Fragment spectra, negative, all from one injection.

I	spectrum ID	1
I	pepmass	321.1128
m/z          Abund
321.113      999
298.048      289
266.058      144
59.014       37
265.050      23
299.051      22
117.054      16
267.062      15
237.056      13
The ion is C20H17O4-. Energy setting: 27.5.

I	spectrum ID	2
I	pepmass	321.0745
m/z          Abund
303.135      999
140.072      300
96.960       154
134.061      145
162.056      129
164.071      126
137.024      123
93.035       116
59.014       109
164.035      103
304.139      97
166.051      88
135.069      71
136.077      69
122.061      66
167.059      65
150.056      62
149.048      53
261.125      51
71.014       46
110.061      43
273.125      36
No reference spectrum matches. No formula scored well. By mass alone: 140.072 C7H10NO2-, 136.077 C8H10NO-, 122.061 C7H8NO-, 93.035 C6H5O-, 59.014 C2H3O2-. Energy setting: 27.5.

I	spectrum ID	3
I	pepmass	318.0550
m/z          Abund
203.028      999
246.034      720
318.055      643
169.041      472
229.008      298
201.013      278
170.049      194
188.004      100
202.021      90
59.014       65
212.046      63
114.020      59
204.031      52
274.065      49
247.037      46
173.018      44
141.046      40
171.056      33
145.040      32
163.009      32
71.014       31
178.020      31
C14H12N3O4S-; most likely C14H13N3O4S as [M-H]-. No structure assigned. Energy setting: 27.5.
Ranked candidates for C14H13N3O4S [M-H]-: O=C(O)CCNC(=O)c1sccc1NC(=O)c1ccncc1 0.21 | not listed 0.79
Fragment ions: 59.014: C2H3O2- | 114.020: C4H4NO3- | 141.046: C9H5N2- | 173.018: C9H5N2S- | 203.028: C10H7N2OS- | 212.046: C11H6N3O2- | 246.034: C11H8N3O2S- | 274.065: C13H12N3O2S- | 318.055: C14H12N3O4S- (precursor)

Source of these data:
Source given for the study: Erythrina variegata
Instrument: Q Exactive
Title: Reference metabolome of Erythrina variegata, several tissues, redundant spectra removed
